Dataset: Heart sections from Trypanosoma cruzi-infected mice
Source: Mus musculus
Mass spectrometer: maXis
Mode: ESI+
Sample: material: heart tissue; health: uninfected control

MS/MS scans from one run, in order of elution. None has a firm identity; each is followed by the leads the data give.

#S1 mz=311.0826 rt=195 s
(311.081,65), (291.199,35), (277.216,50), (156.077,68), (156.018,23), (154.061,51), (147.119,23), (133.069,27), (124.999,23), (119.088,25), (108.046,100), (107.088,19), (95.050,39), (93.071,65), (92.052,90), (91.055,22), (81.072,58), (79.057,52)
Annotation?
[M+H]+ of C12H14N4O4S; best candidate, uncertain: Sulfadoxine, COc1ncnc(NS(=O)(=O)c2ccc(N)cc2)c1OC. Likely class: Benzene and substituted derivatives. (p = 0.56).
Ranked candidates for C12H14N4O4S [M+H]+: Sulfadoxine, COc1ncnc(NS(=O)(=O)c2ccc(N)cc2)c1OC (0.56); Sulfadimethoxine, COc1cc(NS(=O)(=O)c2ccc(N)cc2)nc(OC)n1 (0.23); other (0.21)
Annotated peaks: 311.081 precursor; 156.077 C6H10N3O2+; 154.061 C6H8N3O2+; 124.999 C4HN2O3+; 119.088 C9H11+; 108.046 C6H6NO+; 107.088 C8H11+; 95.050 C6H7O+; 93.071 C7H9+; 92.052 C3H10NS+; 91.055 C7H7+; 81.072 C6H9+

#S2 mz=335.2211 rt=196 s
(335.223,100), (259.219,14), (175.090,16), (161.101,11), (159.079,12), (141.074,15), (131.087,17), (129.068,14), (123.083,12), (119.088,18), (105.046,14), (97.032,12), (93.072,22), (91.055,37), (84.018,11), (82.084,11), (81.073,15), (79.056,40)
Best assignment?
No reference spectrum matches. Ranked ion formulas (unconfirmed): C15H31N2O6+ 0.10. Small ions: 93.072 C7H9+, 79.056 C6H7+.

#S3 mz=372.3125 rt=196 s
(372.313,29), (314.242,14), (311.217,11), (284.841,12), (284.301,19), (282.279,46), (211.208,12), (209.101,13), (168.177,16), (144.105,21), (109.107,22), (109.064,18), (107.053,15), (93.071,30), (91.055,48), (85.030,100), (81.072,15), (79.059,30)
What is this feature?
Tentative composition C21H42NO4+. Likely class: Fatty Acyls. (p = 0.55).
Annotated peaks: 372.313 precursor; 284.301 C18H38NO+ (loss of C3H4O3); 282.279 C18H36NO+ (loss of C3H6O3); 211.208 C14H27O+; 168.177 C11H22N+; 144.105 C7H14NO2+; 109.064 C7H9O+; 93.071 C7H9+; 91.055 C7H7+; 85.030 C4H5O2+; 81.072 C6H9+

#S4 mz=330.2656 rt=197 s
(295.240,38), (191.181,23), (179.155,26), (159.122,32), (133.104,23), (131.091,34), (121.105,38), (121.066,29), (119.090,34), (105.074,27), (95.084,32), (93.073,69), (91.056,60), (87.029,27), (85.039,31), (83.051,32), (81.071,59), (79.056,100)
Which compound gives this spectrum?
Tentative composition C18H36NO4+. Some main peaks are unassigned, so the spectrum may be mixed.

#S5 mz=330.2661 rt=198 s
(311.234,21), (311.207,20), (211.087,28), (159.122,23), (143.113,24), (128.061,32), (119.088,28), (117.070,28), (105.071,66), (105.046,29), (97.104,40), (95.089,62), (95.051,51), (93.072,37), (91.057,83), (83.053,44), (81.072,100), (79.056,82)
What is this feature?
Tentative composition C18H36NO4+.

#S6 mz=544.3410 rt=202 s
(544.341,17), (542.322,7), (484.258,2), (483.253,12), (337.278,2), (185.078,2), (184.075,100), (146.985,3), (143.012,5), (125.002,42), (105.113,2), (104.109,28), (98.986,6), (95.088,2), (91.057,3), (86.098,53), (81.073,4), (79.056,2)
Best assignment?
Tentatively the lipid LPC 20:4 (C28H50NO7P, [M+H]+). (p = 0.60).
Annotated peaks: 544.341 precursor; 143.012 C2H8O5P+; 125.002 C2H6O4P+; 104.109 C5H14NO+; 98.986 H4O4P+; 86.098 C5H12N+

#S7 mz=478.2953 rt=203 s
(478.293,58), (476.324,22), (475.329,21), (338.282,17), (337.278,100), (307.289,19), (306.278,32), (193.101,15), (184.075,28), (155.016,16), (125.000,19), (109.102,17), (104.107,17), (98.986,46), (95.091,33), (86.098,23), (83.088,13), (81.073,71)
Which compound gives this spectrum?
Tentative composition C23H45NO7P+. Likely class: Glycerophospholipids. (p = 0.84).
Annotated peaks: 478.293 precursor; 337.278 C21H37O3+; 184.075 C5H15NO4P+; 125.000 C2H6O4P+; 109.102 C8H13+; 104.107 C5H14NO+; 98.986 H4O4P+; 86.098 C5H12N+; 83.088 C6H11+

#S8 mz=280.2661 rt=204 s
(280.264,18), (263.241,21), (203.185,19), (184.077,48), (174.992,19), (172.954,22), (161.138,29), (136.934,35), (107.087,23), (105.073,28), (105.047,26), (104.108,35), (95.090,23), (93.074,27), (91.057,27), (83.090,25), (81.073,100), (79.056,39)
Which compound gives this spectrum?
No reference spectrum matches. Formula: undetermined. Losses from the precursor: NH3 to 263.241. Small ions: 104.108 C5H14NO+, 79.056 C6H7+. Commonly read as 104.108 (choline), though other structures fit.

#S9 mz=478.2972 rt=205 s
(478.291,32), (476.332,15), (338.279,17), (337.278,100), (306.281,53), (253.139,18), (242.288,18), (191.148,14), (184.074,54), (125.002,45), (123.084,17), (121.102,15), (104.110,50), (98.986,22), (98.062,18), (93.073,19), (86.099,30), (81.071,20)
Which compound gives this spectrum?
Tentative composition C23H45NO7P+. Likely class: Glycerophospholipids. (p = 0.80).
Annotated peaks: 337.278 C21H37O3+; 306.281 C20H36NO+; 242.288 C16H36N+; 184.074 C5H15NO4P+; 125.002 C2H6O4P+; 123.084 C8H11O+; 121.102 C9H13+; 104.110 C5H14NO+; 98.986 H4O4P+; 98.062 C5H8NO+; 86.099 C5H12N+; 81.071 C6H9+

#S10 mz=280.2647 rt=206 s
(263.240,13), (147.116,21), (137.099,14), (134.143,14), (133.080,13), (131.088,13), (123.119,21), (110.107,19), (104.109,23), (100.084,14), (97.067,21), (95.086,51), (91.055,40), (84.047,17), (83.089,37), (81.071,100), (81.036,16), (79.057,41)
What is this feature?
Tentatively the lipid FA 18:2 amide (C18H33NO, [M+H]+). (p = 0.56).
Annotated peaks: 263.240 C18H31O+ (loss of NH3); 137.099 C9H13O+; 131.088 C10H11+; 123.119 C9H15+; 104.109 C5H14NO+; 97.067 C6H9O+; 95.086 C7H11+; 91.055 C7H7+; 84.047 C4H6NO+; 81.071 C6H9+; 81.036 C5H5O+

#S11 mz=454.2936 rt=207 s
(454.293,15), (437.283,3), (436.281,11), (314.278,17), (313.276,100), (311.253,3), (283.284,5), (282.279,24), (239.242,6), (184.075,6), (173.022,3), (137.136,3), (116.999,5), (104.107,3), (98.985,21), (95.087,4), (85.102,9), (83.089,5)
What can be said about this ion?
Composition C21H45NO7P+; not identified further. Likely class: Glycerophospholipids. This scan alone may not settle the call. (p = 0.97).
Annotated peaks: 454.293 precursor; 313.276 C19H37O3+; 282.279 C18H36NO+; 184.075 C5H15NO4P+; 98.985 H4O4P+; 85.102 C6H13+

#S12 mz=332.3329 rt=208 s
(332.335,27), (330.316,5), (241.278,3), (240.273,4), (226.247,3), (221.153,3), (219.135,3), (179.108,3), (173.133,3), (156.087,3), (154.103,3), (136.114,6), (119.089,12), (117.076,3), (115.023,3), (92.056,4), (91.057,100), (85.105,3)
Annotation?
Tentative composition C23H42N+. Likely class: Benzene and substituted derivatives. (p = 0.84).
Annotated peaks: 332.335 precursor; 136.114 C9H14N+; 119.089 C9H11+; 91.057 C7H7+

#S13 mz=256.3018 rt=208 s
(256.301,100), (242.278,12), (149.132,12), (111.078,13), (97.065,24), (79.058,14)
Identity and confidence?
Tentative composition C17H38N+.

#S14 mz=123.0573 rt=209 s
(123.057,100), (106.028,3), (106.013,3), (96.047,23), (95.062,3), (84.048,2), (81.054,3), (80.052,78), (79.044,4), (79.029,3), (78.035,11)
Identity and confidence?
Likely Nicotinamide, NC(=O)c1cccnc1 (C6H6N2O, [M+H]+). Likely class: Pyridines and derivatives. (p = 0.90).
Ranked candidates for C6H6N2O [M+H]+: Nicotinamide, NC(=O)c1cccnc1 (0.90); other (0.10)
Annotated peaks: 123.057 precursor; 96.047 C5H6NO+ (loss of HCN); 80.052 C5H6N+ (loss of HNCO); 78.035 C5H4N+ (loss of CH3NO)

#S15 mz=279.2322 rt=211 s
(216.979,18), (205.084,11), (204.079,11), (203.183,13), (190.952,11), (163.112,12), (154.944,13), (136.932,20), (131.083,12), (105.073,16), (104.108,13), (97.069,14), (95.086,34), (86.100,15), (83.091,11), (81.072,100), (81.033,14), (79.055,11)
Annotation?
Tentatively the lipid FA 18:3 (C18H30O2, [M+H]+). (p = 0.58).
Annotated peaks: 203.183 C15H23+ (loss of C3H8O2); 163.112 C11H15O+; 105.073 C8H9+; 95.086 C7H11+; 81.072 C6H9+; 81.033 C5H5O+; 79.055 C6H7+

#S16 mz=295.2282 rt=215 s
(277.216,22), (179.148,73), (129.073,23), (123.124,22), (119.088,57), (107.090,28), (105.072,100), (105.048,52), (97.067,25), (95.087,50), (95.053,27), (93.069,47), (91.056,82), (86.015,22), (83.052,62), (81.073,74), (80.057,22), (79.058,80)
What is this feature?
Composition C18H31O3+; not identified further. Some main peaks are unassigned, so the spectrum may be mixed.

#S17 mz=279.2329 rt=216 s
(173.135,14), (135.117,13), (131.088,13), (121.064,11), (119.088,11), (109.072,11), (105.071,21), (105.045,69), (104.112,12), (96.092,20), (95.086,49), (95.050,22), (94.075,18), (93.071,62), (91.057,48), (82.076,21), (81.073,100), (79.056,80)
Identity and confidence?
Composition C18H31O2+; not identified further. (p = 1.00).
Annotated peaks: 135.117 C10H15+; 131.088 C10H11+; 121.064 C8H9O+; 119.088 C9H11+; 105.071 C8H9+; 95.086 C7H11+; 95.050 C6H7O+; 93.071 C7H9+; 91.057 C7H7+; 79.056 C6H7+

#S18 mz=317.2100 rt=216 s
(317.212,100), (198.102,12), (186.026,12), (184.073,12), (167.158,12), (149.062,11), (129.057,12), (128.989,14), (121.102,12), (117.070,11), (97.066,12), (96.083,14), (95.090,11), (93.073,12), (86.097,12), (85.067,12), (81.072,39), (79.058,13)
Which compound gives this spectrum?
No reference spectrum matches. Formula: undetermined. Small ions: 96.083 C6H10N+, 86.097 C5H12N+, 81.072 C6H9+.

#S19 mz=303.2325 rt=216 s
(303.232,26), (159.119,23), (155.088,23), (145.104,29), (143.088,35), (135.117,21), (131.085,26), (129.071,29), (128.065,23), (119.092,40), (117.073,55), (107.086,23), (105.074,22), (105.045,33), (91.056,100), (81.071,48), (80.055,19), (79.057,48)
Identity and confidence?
Composition C20H31O2+; not identified further. This scan alone may not settle the call. (p = 0.97).
Annotated peaks: 303.232 precursor; 159.119 C12H15+; 155.088 C12H11+; 145.104 C11H13+; 143.088 C11H11+; 135.117 C10H15+; 129.071 C10H9+; 117.073 C9H9+; 107.086 C8H11+; 91.056 C7H7+; 81.071 C6H9+

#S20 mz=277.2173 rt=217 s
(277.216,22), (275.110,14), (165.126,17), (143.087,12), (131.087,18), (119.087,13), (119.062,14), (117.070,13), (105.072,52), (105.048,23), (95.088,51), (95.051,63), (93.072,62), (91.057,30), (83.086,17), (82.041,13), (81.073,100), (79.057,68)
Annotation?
Composition C18H29O2+; not identified further. (p = 1.00).
Annotated peaks: 277.216 precursor; 143.087 C11H11+; 131.087 C10H11+; 119.087 C9H11+; 117.070 C9H9+; 105.072 C8H9+; 95.088 C7H11+; 95.051 C6H7O+; 93.072 C7H9+; 91.057 C7H7+; 83.086 C6H11+; 79.057 C6H7+

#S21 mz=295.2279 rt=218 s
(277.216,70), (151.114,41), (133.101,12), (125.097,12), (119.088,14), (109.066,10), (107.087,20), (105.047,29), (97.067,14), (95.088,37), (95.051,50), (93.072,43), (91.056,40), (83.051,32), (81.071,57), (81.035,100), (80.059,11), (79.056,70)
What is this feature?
Tentatively the lipid FA 18:3;O (C18H30O3, [M+H]+). This scan alone may not settle the call. (p = 0.52).
Annotated peaks: 277.216 C18H29O2+ (loss of H2O); 151.114 C10H15O+; 133.101 C10H13+; 125.097 C8H13O+; 119.088 C9H11+; 109.066 C7H9O+; 107.087 C8H11+; 97.067 C6H9O+; 95.088 C7H11+; 95.051 C6H7O+; 93.072 C7H9+; 91.056 C7H7+; 83.051 C5H7O+; 81.071 C6H9+; 81.035 C5H5O+; 79.056 C6H7+

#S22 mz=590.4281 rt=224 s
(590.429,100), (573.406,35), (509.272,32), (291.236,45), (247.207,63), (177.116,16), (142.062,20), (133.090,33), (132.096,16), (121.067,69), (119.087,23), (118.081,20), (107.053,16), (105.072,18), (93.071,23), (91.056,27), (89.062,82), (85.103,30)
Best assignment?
Tentative composition C31H60NO9+. (p = 0.85).
Annotated peaks: 590.429 precursor; 573.406 C31H57O9+ (loss of NH3); 291.236 C19H31O2+; 247.207 C17H27O+; 177.116 C8H17O4+; 121.067 C8H9O+; 119.087 C9H11+; 105.072 C8H9+; 93.071 C7H9+; 91.056 C7H7+; 85.103 C6H13+

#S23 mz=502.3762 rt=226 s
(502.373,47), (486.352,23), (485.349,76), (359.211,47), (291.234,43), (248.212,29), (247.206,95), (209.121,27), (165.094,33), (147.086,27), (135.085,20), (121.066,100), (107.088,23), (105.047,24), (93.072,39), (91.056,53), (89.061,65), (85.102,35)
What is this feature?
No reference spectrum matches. Formula: undetermined. Losses from the precursor: NH3 to 485.349. Small ions: 107.088 C8H11+, 93.072 C7H9+, 89.061 C4H9O2+, 85.102 C6H13+. Commonly read as 89.061 (polyethylene glycol unit), though other structures fit.

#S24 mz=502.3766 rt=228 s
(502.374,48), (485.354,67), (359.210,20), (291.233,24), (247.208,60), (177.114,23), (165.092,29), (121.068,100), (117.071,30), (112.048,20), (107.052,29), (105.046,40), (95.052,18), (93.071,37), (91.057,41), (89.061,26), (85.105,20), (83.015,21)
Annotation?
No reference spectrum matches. Formula: undetermined. Losses from the precursor: NH3 to 485.354. Small ions: 89.061 C4H9O2+, 83.015 C4H3O2+. Commonly read as 89.061 (polyethylene glycol unit), though other structures fit.

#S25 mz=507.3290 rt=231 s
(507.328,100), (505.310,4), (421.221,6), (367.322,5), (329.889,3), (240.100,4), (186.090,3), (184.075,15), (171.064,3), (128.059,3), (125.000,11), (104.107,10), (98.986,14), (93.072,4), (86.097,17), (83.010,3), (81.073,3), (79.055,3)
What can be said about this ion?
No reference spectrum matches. Formula: undetermined. Small ions: 104.107 C5H14NO+, 93.072 C7H9+, 86.097 C5H12N+. Commonly read as 104.107 (choline), though other structures fit.
